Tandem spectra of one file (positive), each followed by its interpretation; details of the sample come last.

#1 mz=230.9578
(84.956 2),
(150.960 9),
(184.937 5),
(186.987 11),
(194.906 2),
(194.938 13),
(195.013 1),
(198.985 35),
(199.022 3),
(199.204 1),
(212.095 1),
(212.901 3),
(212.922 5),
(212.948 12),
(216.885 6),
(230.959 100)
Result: Reads as inorganic or metal-containing ion. (p = 0.65). Observed at 1356 s.

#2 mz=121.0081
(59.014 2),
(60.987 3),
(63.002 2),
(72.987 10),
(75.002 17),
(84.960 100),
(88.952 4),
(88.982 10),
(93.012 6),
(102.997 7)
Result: Reads as inorganic or metal-containing ion. (p = 0.80). Observed at 1367 s.

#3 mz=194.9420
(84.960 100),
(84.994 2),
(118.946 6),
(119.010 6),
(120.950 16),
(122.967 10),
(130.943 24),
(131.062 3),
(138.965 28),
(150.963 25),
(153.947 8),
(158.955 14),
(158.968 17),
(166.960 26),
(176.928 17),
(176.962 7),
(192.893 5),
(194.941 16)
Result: Reads as inorganic or metal-containing ion. (p = 0.80). Observed at 1370 s.

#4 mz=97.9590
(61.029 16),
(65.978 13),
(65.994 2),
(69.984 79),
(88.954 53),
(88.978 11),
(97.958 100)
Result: Reads as inorganic or metal-containing ion. (p = 0.80). Observed at 1376 s.

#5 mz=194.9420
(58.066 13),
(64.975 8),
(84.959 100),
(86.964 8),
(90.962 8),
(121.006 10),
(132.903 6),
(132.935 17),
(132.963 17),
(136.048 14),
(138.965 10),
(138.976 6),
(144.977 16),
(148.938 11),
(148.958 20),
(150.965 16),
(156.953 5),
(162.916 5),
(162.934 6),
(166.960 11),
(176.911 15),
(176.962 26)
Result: Reads as inorganic or metal-containing ion. (p = 0.65). Observed at 1401 s.

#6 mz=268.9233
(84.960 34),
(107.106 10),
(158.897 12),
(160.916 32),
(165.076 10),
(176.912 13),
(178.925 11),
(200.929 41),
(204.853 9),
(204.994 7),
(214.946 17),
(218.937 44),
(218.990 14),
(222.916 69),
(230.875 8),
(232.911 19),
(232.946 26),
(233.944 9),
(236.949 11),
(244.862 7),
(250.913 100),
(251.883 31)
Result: Reads as inorganic or metal-containing ion. (p = 0.65). Observed at 1417 s.

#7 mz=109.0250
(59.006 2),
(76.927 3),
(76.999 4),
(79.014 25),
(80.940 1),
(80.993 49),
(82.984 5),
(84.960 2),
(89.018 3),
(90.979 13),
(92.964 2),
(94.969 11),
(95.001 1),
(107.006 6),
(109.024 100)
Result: Precursor loses C2H4 to 80.993, CH2O to 79.014. Observed at 1426 s.

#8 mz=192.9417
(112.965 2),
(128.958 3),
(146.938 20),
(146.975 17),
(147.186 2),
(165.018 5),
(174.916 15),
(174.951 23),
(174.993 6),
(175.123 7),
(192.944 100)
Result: Reads as inorganic or metal-containing ion. (p = 0.65). Observed at 1477 s.

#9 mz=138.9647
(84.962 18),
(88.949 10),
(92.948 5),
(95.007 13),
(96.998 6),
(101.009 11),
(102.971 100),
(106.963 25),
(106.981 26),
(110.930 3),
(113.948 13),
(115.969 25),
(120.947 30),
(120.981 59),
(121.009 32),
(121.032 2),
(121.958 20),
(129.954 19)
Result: Reads as inorganic or metal-containing ion. (p = 0.80). Observed at 1494 s.

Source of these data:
Source: Mus musculus
Instrument: 6545 Q-TOF LC/MS
Material: bronchoalveolar lavage fluid
Latitude and longitude as deposited: 40.00 N, 83.02 W
Health: ARDS (acute respiratory distress syndrome)
Treatment: IL-10 engineered extracellular vesicles
Extract: chloroform-methanol-water (1:3:1)
Project: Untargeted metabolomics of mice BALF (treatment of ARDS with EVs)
